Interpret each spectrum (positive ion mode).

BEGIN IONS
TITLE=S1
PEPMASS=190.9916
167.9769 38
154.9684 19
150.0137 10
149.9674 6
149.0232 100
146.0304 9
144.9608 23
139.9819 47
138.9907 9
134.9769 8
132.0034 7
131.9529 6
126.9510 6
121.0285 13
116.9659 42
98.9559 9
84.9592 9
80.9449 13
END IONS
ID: Reads as inorganic or metal-containing ion. Estimated probability 0.80. RT 87 s.

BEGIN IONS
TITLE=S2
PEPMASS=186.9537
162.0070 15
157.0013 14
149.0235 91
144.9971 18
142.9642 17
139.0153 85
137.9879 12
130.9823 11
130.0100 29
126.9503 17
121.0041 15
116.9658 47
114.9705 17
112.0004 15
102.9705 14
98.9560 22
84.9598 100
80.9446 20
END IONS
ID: Reads as inorganic or metal-containing ion. This scan alone may not settle the call. Estimated probability 0.78. RT 89 s.

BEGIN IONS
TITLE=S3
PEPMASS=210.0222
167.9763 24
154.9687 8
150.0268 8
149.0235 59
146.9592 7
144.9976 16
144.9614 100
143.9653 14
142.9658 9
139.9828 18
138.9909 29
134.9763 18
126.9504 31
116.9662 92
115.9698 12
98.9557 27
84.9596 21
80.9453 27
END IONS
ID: Reads as inorganic or metal-containing ion. Estimated probability 0.80. RT 90 s.

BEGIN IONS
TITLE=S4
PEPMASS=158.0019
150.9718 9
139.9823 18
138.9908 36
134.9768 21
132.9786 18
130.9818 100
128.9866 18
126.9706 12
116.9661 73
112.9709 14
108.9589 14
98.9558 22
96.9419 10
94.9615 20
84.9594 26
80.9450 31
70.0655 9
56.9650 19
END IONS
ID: Reads as inorganic or metal-containing ion. Estimated probability 0.80. RT 91 s.

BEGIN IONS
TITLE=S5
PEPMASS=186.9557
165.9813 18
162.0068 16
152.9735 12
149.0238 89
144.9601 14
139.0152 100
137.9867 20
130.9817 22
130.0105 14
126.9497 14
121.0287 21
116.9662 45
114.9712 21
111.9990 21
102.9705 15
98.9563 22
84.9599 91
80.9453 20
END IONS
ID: Reads as inorganic or metal-containing ion. This scan alone may not settle the call. Estimated probability 0.78. RT 92 s.

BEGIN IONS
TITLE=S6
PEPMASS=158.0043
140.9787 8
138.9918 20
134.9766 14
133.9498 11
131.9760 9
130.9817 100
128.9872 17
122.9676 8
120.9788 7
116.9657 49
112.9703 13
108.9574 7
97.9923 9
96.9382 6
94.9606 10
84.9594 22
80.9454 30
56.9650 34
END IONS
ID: Reads as inorganic or metal-containing ion. Estimated probability 0.80. RT 98 s.

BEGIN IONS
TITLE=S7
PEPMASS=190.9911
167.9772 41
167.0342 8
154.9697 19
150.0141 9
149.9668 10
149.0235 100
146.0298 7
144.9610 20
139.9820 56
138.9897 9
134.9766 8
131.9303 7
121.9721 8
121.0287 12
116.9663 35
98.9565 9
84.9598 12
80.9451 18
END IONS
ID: Likely calcium adduct ion: CaC4H9NO3S+. Estimated probability 0.61. RT 102 s.

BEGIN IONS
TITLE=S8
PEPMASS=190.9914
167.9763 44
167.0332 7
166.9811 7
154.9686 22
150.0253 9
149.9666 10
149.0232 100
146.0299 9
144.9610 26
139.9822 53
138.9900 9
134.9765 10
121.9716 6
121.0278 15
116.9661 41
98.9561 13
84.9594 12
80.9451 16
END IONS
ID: Likely calcium adduct ion: CaC4H9NO3S+. Estimated probability 0.61. RT 107 s.

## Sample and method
Source: Taonia atomaria
Acquired on: LCMS-qTOF
Preparation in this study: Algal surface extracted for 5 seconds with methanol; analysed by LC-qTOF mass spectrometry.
Sample metadata: extract: methanol, 5 s surface rinse; material: algal surface extract
Study: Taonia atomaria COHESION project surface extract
